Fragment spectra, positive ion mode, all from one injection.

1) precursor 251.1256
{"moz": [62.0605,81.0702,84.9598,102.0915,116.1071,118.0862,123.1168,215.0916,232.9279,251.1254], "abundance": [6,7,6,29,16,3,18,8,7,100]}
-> Fragments with one fitting formula: 123.1168 C9H15+, 118.0862 C5H12NO2+, 116.1071 C6H14NO+, 102.0915 C5H12NO+, 81.0702 C6H9+, 62.0605 C2H8NO+. No formula scored well. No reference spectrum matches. Eluted at 105 s.

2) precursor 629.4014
{"moz": [81.0702,84.0811,102.0914,123.1168,128.1070,202.1078,246.1337,328.2125,385.2697,629.4036], "abundance": [6,13,100,17,7,7,29,8,7,16], "assignment": ["C6H9+","C5H10N+","C5H12NO+","C9H15+","C7H14NO+","C9H16NO4+","C11H20NO5+","C17H30NO5+","C20H37N2O5+","C32H57N2O10+ (precursor)"]}
-> Ion formula probably C32H57N2O10+. Eluted at 105 s.
Structure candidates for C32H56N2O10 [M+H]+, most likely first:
  CC1(C)CC(OC(=O)CCC(=O)OCCOC(=O)CCC(=O)OC2CC(C)(C)N(CCO)C(C)(C)C2)CC(C)(C)N1CCO (in silico), p=14%
  something else, p=86%

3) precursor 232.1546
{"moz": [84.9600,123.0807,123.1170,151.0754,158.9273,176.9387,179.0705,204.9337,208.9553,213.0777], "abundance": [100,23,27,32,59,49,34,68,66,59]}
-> Ion formula probably C11H22NO4+. Much of the strong signal is not assigned to this ion. Eluted at 105 s.

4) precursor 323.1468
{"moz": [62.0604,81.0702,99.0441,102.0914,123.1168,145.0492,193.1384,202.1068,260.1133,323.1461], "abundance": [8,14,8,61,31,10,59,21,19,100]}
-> Ion formula probably C15H24NaO6+. This spectrum alone may not be enough to confirm it. Eluted at 106 s.

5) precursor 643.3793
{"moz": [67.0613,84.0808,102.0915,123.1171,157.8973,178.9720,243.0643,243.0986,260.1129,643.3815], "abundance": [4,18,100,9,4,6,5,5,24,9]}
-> Fragments with one fitting formula: 123.1171 C9H15+, 102.0915 C5H12NO+, 84.0808 C5H10N+. Ranked ion formulas (unconfirmed): C32H55N2O11+ 0.16. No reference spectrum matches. Eluted at 107 s.

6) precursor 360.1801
{"moz": [88.0755,102.0914,105.0336,146.1177,149.0601,159.0658,163.0756,168.1382,220.1184,260.1494], "abundance": [13,37,27,31,14,22,75,13,38,100], "assignment": ["","","C7H5O+","","C9H9O2+","C7H11O4+","C10H11O2+ loss of C10H15NO3","C10H18NO+ loss of C10H8O4","C9H18NO5+ loss of C11H8","C12H22NO5+ loss of C8H4"]}
-> Ion formula probably C20H26NO5+. Eluted at 108 s.

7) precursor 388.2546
{"moz": [87.0441,89.0598,90.0631,95.0855,133.0860,134.0894,177.1122,207.1384,371.2280,372.2311], "abundance": [4,100,4,4,61,4,17,4,21,4], "assignment": ["C4H7O2+","C4H9O2+","","","C6H13O3+","","C8H17O4+","","C16H35O9+ loss of NH3",""]}
-> [M+NH4]+ of C16H34O9; best candidate, uncertain: Octaethylene glycol, OCCOCCOCCOCCOCCOCCOCCOCCO. Eluted at 109 s.
Structure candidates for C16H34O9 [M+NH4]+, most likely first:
  Octaethylene glycol, OCCOCCOCCOCCOCCOCCOCCOCCO, p=65%
  something else, p=35%

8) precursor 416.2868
{"moz": [89.0598,103.0391,108.0446,133.0859,156.0117,177.1122,224.0918,285.0195,288.0539,371.2263], "abundance": [100,18,24,77,21,26,17,39,34,45], "assignment": ["C4H9O2+","C4H7O3+","","C6H13O3+","","C8H17O4+","","","","C16H35O9+ loss of C2H7N"]}
-> Ion formula probably C18H42NO9+. Class: Organooxygen compounds. A better scan would help confirm this. Eluted at 109 s.

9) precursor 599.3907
{"moz": [84.0809,123.1169,159.0654,166.1592,184.1697,202.1074,216.1233,249.1123,298.2009,599.3904], "abundance": [57,41,23,14,91,16,100,16,46,41], "assignment": ["C5H10N+","C9H15+","C7H11O4+","C11H20N+","C11H22NO+","C9H16NO4+","C10H18NO4+","C14H17O4+","C16H28NO4+","C31H55N2O9+ (precursor)"]}
-> Ion formula probably C31H55N2O9+. Eluted at 109 s.

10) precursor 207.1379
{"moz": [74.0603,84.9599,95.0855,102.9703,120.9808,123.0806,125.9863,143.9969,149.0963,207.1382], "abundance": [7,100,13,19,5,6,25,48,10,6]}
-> Ion formula probably C13H19O2+. This spectrum alone may not be enough to confirm it. Much of the strong signal is not assigned to this ion. Eluted at 109 s.

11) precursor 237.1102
{"moz": [55.0546,59.0495,73.0287,87.0443,90.9769,105.0339,163.0757,177.0917,213.9228,237.1101], "abundance": [3,3,4,12,3,4,4,3,12,100], "assignment": ["C4H7+ loss of C7H11NaO4","C3H7O+ loss of C8H11NaO3","C3H5O2+ loss of C8H13NaO2","C4H7O2+ loss of C7H11NaO2","","C7H5O+ loss of C4H13NaO3","C10H11O2+ loss of CH7NaO2","C11H13O2+ loss of H5NaO2","","C11H18NaO4+ (precursor)"]}
-> Ion formula probably C11H18NaO4+. This ion alone may not settle the call. Eluted at 110 s.

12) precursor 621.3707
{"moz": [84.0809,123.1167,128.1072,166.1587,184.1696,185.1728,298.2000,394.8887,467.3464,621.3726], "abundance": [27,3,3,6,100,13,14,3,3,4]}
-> Fragments with one fitting formula: 166.1587 C11H20N+, 84.0809 C5H10N+. No formula scored well. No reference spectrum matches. Eluted at 110 s.

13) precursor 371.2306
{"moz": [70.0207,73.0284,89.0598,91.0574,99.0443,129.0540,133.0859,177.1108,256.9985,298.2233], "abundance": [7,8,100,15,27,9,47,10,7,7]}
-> Fragments with one fitting formula: 99.0443 C5H7O2+, 89.0598 C4H9O2+, 73.0284 C3H5O2+. No formula scored well. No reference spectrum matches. Eluted at 110 s.

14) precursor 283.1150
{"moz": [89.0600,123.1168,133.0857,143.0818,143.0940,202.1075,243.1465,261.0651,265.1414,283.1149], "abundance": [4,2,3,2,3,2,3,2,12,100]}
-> Fragments with one fitting formula: 143.0818 C6H11N2O2+, 123.1168 C9H15+, 89.0600 C4H9O2+. No formula scored well. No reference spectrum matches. Eluted at 110 s.

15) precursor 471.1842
{"moz": [113.0211,136.8899,140.0682,185.0421,209.8764,211.9338,234.0863,235.0918,259.0800,471.1837], "abundance": [2,2,10,4,2,2,24,4,3,100], "assignment": ["C3H6NaO3+","","","C6H10NaO5+","","","C11H15NaO4+•","","","C20H32NaO11+ (precursor)"]}
-> Ion formula probably C20H32NaO11+. Eluted at 110 s.
Structure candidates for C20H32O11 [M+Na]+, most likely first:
  COc1cc(OC(CO)COC2OC(CO)C(O)C(O)C2O)c(OC)cc1CCCO, p=42%
  something else, p=58%

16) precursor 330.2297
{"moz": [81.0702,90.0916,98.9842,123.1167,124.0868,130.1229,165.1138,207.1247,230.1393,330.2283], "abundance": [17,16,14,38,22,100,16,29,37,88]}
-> Fragments with one fitting formula: 130.1229 C7H16NO+, 124.0868 C6H10N3+, 123.1167 C9H15+, 90.0916 C4H12NO+, 81.0702 C6H9+. No formula scored well. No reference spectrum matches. Eluted at 110 s.

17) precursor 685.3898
{"moz": [81.0701,84.0809,123.1169,145.0493,202.1074,203.1105,279.6893,284.1844,485.2870,685.3879], "abundance": [6,21,30,6,100,6,6,27,6,7], "assignment": ["C6H9+","C5H10N+","C9H15+","C6H9O4+","C9H16NO4+","","","C15H26NO4+","C24H41N2O8+","C34H57N2O12+ (precursor)"]}
-> Ion formula probably C34H57N2O12+. Eluted at 111 s.
Structure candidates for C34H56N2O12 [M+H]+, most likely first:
  CC1(C)CC(OC(=O)CCC(=O)OC2CC(C)(C)N(CCOC(=O)CCC(=O)O)C(C)(C)C2)CC(C)(C)N1CCOC(=O)CCC(=O)O (in silico), p=19%
  something else, p=81%

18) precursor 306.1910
{"moz": [81.0702,102.0915,123.1170,137.0598,139.0391,143.0945,145.0497,193.1391,202.1073,207.1384], "abundance": [58,99,100,40,65,67,42,46,72,65], "assignment": ["C6H9+","","C9H15+ loss of C5H13NO6","C8H9O2+ loss of C6H19NO4","C7H7O3+ loss of C7H21NO3","","C6H9O4+ loss of C8H19NO2","","C9H16NO4+ loss of C5H12O2","C13H19O2+ loss of CH9NO4"]}
-> Ion formula probably C14H28NO6+. Eluted at 111 s.

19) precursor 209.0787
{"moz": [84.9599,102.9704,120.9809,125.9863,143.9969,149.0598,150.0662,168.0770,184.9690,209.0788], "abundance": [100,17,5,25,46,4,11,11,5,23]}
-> Ion formula probably C9H14NaO4+. This ion alone may not settle the call. Much of the strong signal is not assigned to this ion. Eluted at 112 s.

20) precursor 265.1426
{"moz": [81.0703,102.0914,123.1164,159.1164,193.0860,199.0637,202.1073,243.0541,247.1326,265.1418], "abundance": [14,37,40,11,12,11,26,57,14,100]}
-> Precursor loses H2O to 247.1326. Fragments with one fitting formula: 159.1164 C12H15+, 123.1164 C9H15+, 102.0914 C5H12NO+, 81.0703 C6H9+. No formula scored well. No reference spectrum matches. Eluted at 113 s.

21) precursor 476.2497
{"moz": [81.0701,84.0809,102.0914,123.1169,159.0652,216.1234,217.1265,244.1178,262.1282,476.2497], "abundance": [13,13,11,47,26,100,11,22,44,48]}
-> Fragments with one fitting formula: 123.1169 C9H15+, 102.0914 C5H12NO+, 84.0809 C5H10N+, 81.0701 C6H9+. No formula scored well. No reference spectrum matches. Eluted at 113 s.

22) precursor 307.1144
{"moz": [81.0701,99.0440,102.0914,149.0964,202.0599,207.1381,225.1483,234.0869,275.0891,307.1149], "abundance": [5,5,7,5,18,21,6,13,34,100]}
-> Precursor loses CH4O to 275.0891. Fragments with one fitting formula: 149.0964 C10H13O+, 81.0701 C6H9+. No formula scored well. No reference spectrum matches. Eluted at 113 s.

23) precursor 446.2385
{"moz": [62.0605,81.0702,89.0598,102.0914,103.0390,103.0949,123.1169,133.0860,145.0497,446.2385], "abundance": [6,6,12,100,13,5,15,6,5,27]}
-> Ranked ion formulas (unconfirmed): C21H36NO9+ 0.88. Under C21H36NO9+: assigned ions: 145.0497 C6H9O4+, 133.0860 C6H13O3+, 123.1169 C9H15+, 103.0390 C4H7O3+, 89.0598 C4H9O2+, 81.0702 C6H9+. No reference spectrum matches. Eluted at 114 s.

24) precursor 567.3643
{"moz": [81.0702,84.0809,123.1167,145.0494,145.0860,202.1075,228.1242,324.2171,485.2861,567.3632], "abundance": [10,24,22,12,15,100,6,5,15,40], "assignment": ["C6H9+","C5H10N+","C9H15+","C6H9O4+","C7H13O3+","C9H16NO4+","C11H18NO4+","C18H30NO4+","C24H41N2O8+ loss of C6H10","C30H51N2O8+ (precursor)"]}
-> Likely formula C30H50N2O8 ([M+H]+, ion C30H51N2O8+). Eluted at 114 s.

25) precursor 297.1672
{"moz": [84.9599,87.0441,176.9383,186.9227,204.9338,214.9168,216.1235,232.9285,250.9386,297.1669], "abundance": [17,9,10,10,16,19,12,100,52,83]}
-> Likely inorganic or metal-containing ion. Eluted at 115 s.

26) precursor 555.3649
{"moz": [58.0656,84.0810,123.1167,140.1434,166.1589,216.1231,249.1123,298.2008,423.3237,555.3658], "abundance": [83,100,51,49,39,48,59,75,26,73], "assignment": ["C3H8N+","C5H10N+","C9H15+","C9H18N+","C11H20N+","C10H18NO4+","C14H17O4+","C16H28NO4+","C24H43N2O4+ loss of C5H8O4","C29H51N2O8+ (precursor)"]}
-> Likely formula C29H50N2O8 ([M+H]+, ion C29H51N2O8+). Eluted at 116 s.

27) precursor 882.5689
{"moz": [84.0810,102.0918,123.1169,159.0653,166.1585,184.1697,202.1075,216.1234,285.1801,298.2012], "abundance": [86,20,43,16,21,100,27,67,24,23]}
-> Fragments with one fitting formula: 166.1585 C11H20N+, 123.1169 C9H15+, 102.0918 C5H12NO+, 84.0810 C5H10N+. No formula scored well. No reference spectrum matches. Eluted at 117 s.

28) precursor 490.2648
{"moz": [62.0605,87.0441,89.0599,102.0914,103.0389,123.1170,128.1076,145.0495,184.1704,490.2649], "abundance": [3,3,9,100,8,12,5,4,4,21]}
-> Ranked ion formulas (unconfirmed): C23H40NO10+ 0.84. Under C23H40NO10+: fragments: 184.1704 C11H22NO+, 123.1170 C9H15+, 103.0389 C4H7O3+, 89.0599 C4H9O2+. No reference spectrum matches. Eluted at 117 s.

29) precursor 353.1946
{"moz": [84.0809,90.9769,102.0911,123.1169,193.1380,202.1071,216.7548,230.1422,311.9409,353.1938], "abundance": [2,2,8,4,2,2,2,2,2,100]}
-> Fragments with one fitting formula: 123.1169 C9H15+, 84.0809 C5H10N+. No formula scored well. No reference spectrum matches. Eluted at 118 s.

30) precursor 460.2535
{"moz": [81.0700,84.0810,89.0599,102.0915,123.1169,159.0653,216.1233,217.1265,246.1337,460.2542], "abundance": [9,10,14,11,35,22,100,13,46,34], "assignment": ["C6H9+","C5H10N+","C4H9O2+","C5H12NO+","C9H15+","C7H11O4+","C10H18NO4+","","C11H20NO5+","C22H38NO9+ (precursor)"]}
-> Ion formula probably C22H38NO9+. Eluted at 118 s.

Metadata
MS platform: Q Exactive
Method: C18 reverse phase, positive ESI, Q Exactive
Run type: blank
